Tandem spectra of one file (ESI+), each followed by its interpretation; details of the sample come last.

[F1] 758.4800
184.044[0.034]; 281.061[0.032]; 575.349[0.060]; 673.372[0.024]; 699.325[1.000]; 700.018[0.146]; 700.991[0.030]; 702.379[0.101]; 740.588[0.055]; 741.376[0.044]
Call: Tentative composition C44H64N5O6+. Another ion of the same compound would help confirm this. Some main peaks are unassigned, so the spectrum may be mixed. Observed at 629 s.

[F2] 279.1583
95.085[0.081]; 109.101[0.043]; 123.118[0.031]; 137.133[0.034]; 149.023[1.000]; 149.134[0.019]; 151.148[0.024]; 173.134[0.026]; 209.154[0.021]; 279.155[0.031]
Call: [M+H]+ of C16H22O4; a weak lead is Dibutyl phthalate, CCCCOC(=O)c1ccccc1C(=O)OCCCC or something close to it. Likely class: Benzene and substituted derivatives. Confidence 0.51. Observed at 628 s.
Peak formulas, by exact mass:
  95.085 C7H11+
  109.101 C8H13+
  149.023 C8H5O3+
  279.155 precursor
Structure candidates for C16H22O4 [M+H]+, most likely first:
  Dibutyl phthalate, CCCCOC(=O)c1ccccc1C(=O)OCCCC: 51%
  Diisobutyl phthalate, CC(C)COC(=O)c1ccccc1C(=O)OCC(C)C: 7%
  MEHP, CCCCC(CC)COC(=O)c1ccccc1C(=O)O: 5%
  something else: 37%

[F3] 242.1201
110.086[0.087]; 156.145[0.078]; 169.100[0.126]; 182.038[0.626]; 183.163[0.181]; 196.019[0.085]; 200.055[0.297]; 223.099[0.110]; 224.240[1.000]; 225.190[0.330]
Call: Tentative composition C12H20NO2S+. A better scan would help confirm this. Some main peaks are unassigned, so the spectrum may be mixed. Observed at 652 s.

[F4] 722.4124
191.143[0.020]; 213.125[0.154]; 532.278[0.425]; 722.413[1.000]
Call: [M+Na]+ of C42H57N3O6; best candidate, uncertain: Antioxidant TH-1790, Cc1cc(C(C)(C)C)c(O)c(C)c1Cn1c(=O)n(Cc2c(C)cc(C(C)(C)C)c(O)c2C)c(=O)n(Cc2c(C)cc(C(C)(C)C)c(O)c2C)c1=O. Confidence 0.57. Observed at 630 s.
Peak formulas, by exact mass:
  191.143 C13H19O+
  213.125 C13H18NaO+
  722.413 precursor
Structure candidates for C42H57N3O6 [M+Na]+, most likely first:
  Antioxidant TH-1790, Cc1cc(C(C)(C)C)c(O)c(C)c1Cn1c(=O)n(Cc2c(C)cc(C(C)(C)C)c(O)c2C)c(=O)n(Cc2c(C)cc(C(C)(C)C)c(O)c2C)c1=O: 57%
  CCc1cc(Cn2c(=O)n(Cc3cc(CC)c(O)c(C(C)(C)C)c3)c(=O)n(Cc3cc(CC)c(O)c(C(C)(C)C)c3)c2=O)cc(C(C)(C)C)c1O: 4%
  CC(C)c1cc(Cn2c(=O)n(Cc3cc(C(C)C)c(O)c(C(C)C)c3)c(=O)n(Cc3cc(C(C)C)c(O)c(C(C)C)c3)c2=O)cc(C(C)C)c1O: 4%
  something else: 35%

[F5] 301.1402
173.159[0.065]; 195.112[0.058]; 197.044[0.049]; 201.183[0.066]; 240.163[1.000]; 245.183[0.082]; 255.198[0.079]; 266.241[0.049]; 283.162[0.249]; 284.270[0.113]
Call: Tentative composition C16H22NaO4+. A better scan would help confirm this. Observed at 643 s.

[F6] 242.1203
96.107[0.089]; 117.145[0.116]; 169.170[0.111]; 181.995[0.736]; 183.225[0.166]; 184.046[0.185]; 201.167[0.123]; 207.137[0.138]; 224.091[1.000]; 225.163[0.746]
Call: Tentative composition C12H20NO2S+. A better scan would help confirm this. Some main peaks are unassigned, so the spectrum may be mixed. Observed at 627 s.

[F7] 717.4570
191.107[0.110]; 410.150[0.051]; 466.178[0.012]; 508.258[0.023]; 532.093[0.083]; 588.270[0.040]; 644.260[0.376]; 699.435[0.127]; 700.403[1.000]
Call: Tentative composition C42H61N4O6+. A better scan would help confirm this. Some main peaks are unassigned, so the spectrum may be mixed. Observed at 628 s.

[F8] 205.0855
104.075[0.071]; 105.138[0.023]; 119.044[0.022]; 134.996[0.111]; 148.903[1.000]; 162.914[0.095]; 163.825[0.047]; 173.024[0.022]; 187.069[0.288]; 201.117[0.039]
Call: Tentative composition C12H13O3+. A better scan would help confirm this. Some main peaks are unassigned, so the spectrum may be mixed. Observed at 656 s.

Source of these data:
Species: Homo sapiens
Mass spectrometer: LTQ Velos ETD
Material: blood plasma
Method: LC-MS/MS lipidomics, positive mode
Clinical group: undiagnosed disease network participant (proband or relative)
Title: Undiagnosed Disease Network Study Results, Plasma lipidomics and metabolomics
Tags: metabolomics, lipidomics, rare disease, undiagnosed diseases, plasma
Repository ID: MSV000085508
